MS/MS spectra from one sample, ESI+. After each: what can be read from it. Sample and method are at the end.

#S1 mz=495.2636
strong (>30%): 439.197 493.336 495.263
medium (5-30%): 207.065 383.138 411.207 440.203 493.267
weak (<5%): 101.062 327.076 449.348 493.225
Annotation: Ion formula probably C30H40O4P+. A better scan would help confirm this. Eluted at 480 s.

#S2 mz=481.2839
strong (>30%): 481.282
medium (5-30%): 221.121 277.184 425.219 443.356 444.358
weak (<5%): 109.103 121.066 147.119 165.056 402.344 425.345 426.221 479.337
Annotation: Ion formula probably C32H37N2O2+. A better scan would help confirm this. Eluted at 492 s.
Candidates for C32H36N2O2 [M+H]+, with the chance of each: 4-[4-(4-butoxyanilino)phenyl]-N-(4-butoxyphenyl)aniline, CCCCOc1ccc(Nc2ccc(-c3ccc(Nc4ccc(OCCCC)cc4)cc3)cc2)cc1, p=0.06 | CCCCn1c2cc3c(=O)c4c(C)cc(C)cc4n(CCCC)c3cc2c(=O)c2c(C)cc(C)cc21, p=0.05 | 2,5,9-tributyl-12H-quinolino[2,3-b]acridine-7,14-dione, CCCCc1ccc2[nH]c3cc4c(=O)c5cc(CCCC)ccc5n(CCCC)c4cc3c(=O)c2c1, p=0.03 | something else, p=0.86
Fragment ions: 109.103 = C8H13+ | 121.066 = C8H9O+ | 147.119 = C11H15+ | 425.219 = C28H29N2O2+ (C4H8 lost) | 481.282 = C32H37N2O2+ precursor

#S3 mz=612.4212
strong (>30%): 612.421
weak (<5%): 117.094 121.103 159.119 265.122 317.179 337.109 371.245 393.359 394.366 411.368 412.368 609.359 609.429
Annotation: Fragments with one fitting formula: 121.103 C9H13+. No confident formula. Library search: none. Eluted at 495 s.

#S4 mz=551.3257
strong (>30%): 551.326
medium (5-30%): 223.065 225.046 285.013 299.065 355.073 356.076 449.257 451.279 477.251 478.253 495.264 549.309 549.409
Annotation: Neutral losses: C4H8 to 495.264. No confident formula. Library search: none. Eluted at 505 s.

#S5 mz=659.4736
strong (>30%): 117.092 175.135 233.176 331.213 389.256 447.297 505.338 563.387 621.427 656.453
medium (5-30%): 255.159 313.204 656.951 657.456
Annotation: Formula candidates: C36H67O10+ (86% of fragment height). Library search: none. Eluted at 521 s.

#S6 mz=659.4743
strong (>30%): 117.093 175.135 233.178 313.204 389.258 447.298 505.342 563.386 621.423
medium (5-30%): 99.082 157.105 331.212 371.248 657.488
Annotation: Fragments with one fitting formula: 117.093 C6H13O2+. Formula candidates: C36H67O10+ (83% of fragment height). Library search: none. Eluted at 523 s.

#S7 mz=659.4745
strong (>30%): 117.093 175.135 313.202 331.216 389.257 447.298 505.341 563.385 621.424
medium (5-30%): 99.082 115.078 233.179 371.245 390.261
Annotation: Fragments with one fitting formula: 117.093 C6H13O2+, 115.078 C6H11O2+. Formula candidates: C36H67O10+ (86% of fragment height). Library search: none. Eluted at 526 s.

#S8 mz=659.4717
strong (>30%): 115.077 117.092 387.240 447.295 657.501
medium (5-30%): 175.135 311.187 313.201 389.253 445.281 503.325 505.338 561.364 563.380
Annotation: Formula candidates: C36H67O10+ (82% of fragment height). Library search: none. Eluted at 531 s.

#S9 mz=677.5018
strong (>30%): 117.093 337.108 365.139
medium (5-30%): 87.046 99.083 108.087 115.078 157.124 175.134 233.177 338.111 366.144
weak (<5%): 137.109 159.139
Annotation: Fragments with one fitting formula: 157.124 C9H17O2+, 115.078 C6H11O2+. No confident formula. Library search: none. Eluted at 535 s.

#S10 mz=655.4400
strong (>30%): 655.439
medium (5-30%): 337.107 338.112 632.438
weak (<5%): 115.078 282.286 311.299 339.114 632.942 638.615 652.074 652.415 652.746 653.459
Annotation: Fragments with one fitting formula: 115.078 C6H11O2+. No confident formula. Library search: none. Eluted at 536 s.

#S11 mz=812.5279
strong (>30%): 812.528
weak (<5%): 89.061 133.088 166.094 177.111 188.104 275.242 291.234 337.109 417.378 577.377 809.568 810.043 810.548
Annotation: Fragments with one fitting formula: 89.061 C4H9O2+. Commonly read as 89.061 (polyethylene glycol unit), though other structures fit. No confident formula. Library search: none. Eluted at 538 s.

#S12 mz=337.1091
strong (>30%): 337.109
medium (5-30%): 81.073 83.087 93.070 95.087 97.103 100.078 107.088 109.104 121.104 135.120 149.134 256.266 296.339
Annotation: Fragments with one fitting formula: 149.134 C11H17+, 100.078 C5H10NO+, 97.103 C7H13+, 95.087 C7H11+, 83.087 C6H11+. No confident formula. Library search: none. Eluted at 545 s.

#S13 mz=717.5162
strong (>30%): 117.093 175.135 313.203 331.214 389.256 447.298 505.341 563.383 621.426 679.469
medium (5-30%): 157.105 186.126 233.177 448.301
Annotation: No confident formula. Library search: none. Eluted at 546 s.

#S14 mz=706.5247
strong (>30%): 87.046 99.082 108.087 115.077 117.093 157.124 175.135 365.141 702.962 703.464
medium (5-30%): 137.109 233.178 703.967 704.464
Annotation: Fragments with one fitting formula: 137.109 C8H13N2+, 87.046 C4H7O2+. No confident formula. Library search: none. Eluted at 549 s.

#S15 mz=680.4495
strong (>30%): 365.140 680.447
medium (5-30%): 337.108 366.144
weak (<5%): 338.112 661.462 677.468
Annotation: Formula candidates: C41H62NO7+ (71% of fragment height). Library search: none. Eluted at 549 s.

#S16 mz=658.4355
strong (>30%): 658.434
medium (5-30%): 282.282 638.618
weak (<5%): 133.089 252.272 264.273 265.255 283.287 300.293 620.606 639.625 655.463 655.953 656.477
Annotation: No confident formula. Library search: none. Eluted at 550 s.

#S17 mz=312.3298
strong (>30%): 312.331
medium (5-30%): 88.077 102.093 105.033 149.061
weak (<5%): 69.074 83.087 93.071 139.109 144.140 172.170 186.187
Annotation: Ion C20H42NO+, likely [M+H]+ of C20H41NO; structure open. Eluted at 552 s.

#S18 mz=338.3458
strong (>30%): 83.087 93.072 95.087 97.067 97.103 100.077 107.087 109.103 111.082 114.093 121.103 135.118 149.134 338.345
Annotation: Ion C22H44NO+, likely [M+H]+ of C22H43NO; structure open. Eluted at 553 s.
Fragment ions: 83.087 = C6H11+ | 93.072 = C7H9+ | 95.087 = C7H11+ | 97.067 = C6H9O+ | 97.103 = C7H13+ | 100.077 = C5H10NO+ | 107.087 = C8H11+ | 109.103 = C8H13+ | 111.082 = C7H11O+ | 114.093 = C6H12NO+ | 121.103 = C9H13+ | 135.118 = C10H15+ | 149.134 = C11H17+ | 338.345 = C22H44NO+ precursor

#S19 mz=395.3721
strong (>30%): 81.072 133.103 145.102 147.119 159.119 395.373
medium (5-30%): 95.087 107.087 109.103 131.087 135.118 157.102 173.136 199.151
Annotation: Ion formula probably C29H47+. A better scan would help confirm this. Eluted at 555 s.
Candidates, with the chance of each: Ikshusterol, CCC(CCC(C)C1CCC2C3C(O)C=C4CC(O)CCC4(C)C3CCC12C)C(C)C as [M+H-2H2O]+, p=0.13 | Stigmast-4-ene-3,6-diol, CCC(CCC(C)C1CCC2C3CC(O)C4=CC(O)CCC4(C)C3CCC12C)C(C)C as [M+H-2H2O]+, p=0.03 | CCC(CCC(C)C1CCC2C3C=CC4=CC=CCC4(C)C3CCC12C)C(C)C as [M+H]+, p=0.03 | something else, p=0.81
Fragment ions: 95.087 = C7H11+ | 107.087 = C8H11+ | 109.103 = C8H13+ | 131.087 = C10H11+ | 133.103 = C10H13+ | 135.118 = C10H15+ | 145.102 = C11H13+ | 147.119 = C11H15+ | 157.102 = C12H13+ | 159.119 = C12H15+ | 199.151 = C15H19+ | 395.373 = C29H47+ precursor

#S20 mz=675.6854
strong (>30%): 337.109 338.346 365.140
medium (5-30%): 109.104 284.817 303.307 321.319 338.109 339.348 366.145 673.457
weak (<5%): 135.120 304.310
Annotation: Composition C44H87N2O2+; not identified further. Eluted at 556 s.

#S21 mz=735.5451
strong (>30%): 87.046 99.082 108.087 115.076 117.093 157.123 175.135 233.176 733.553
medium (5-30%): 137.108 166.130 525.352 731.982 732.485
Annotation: Fragments with one fitting formula: 87.046 C4H7O2+. No confident formula. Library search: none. Eluted at 557 s.

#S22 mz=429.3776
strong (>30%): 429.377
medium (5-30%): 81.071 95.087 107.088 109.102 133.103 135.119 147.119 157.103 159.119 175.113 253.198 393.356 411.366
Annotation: Tentatively CCC(CCC(C)C1CCC2C3C(=O)C=C4CC(O)CCC4(C)C3CCC12C)C(C)C or a related isomer (C29H48O2, [M+H]+). Class: Steroids and steroid derivatives. Eluted at 565 s.
Candidates for C29H48O2 [M+H]+, with the chance of each: CCC(CCC(C)C1CCC2C3C(=O)C=C4CC(O)CCC4(C)C3CCC12C)C(C)C, p=0.35 | CCC(CCC(C)C1CCC2C3C(C=O)=C4CC(O)CCC4(C)C3CCC12C)C(C)C, p=0.07 | Stigmastane-3,6-dione, CCC(CCC(C)C1CCC2C3CC(=O)C4CC(=O)CCC4(C)C3CCC12C)C(C)C, p=0.05 | something else, p=0.53
Fragment ions: 81.071 = C6H9+ | 95.087 = C7H11+ | 107.088 = C8H11+ | 109.102 = C8H13+ | 133.103 = C10H13+ | 135.119 = C10H15+ | 147.119 = C11H15+ | 157.103 = C12H13+ | 159.119 = C12H15+ | 175.113 = C12H15O+ | 393.356 = C29H45+ (2 H2O lost) | 411.366 = C29H47O+ (H2O lost) | 429.377 = C29H49O2+ precursor

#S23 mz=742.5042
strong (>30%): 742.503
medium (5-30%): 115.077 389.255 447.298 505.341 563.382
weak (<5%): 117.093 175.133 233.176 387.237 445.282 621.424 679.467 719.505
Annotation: Formula candidates: C40H73NO9P+ (86% of fragment height). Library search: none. Eluted at 565 s.

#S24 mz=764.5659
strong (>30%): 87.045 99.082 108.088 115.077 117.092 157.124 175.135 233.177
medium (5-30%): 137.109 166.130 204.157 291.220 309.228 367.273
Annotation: Fragments with one fitting formula: 137.109 C8H13N2+, 87.045 C4H7O2+. No confident formula. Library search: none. Eluted at 570 s.

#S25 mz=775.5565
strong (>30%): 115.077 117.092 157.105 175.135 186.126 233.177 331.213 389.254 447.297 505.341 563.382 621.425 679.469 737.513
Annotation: No confident formula. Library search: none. Eluted at 571 s.

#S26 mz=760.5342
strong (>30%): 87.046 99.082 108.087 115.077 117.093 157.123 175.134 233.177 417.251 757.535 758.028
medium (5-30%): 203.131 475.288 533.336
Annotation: Fragments with one fitting formula: 87.046 C4H7O2+. No confident formula. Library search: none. Eluted at 575 s.

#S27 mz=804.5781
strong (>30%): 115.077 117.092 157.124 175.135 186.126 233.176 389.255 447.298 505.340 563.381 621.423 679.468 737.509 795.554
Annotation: No confident formula. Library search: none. Eluted at 578 s.

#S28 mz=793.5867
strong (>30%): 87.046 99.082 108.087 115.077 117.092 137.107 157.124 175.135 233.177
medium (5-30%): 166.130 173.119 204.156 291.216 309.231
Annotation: Fragments with one fitting formula: 115.077 C6H11O2+, 87.046 C4H7O2+. No confident formula. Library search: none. Eluted at 579 s.

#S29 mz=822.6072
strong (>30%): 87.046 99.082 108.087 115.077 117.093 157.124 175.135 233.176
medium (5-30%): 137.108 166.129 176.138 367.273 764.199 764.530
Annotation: Fragments with one fitting formula: 99.082 C6H11O+, 87.046 C4H7O2+. No confident formula. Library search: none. Eluted at 593 s.

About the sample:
Acquired on: maXis
Material: swab
Data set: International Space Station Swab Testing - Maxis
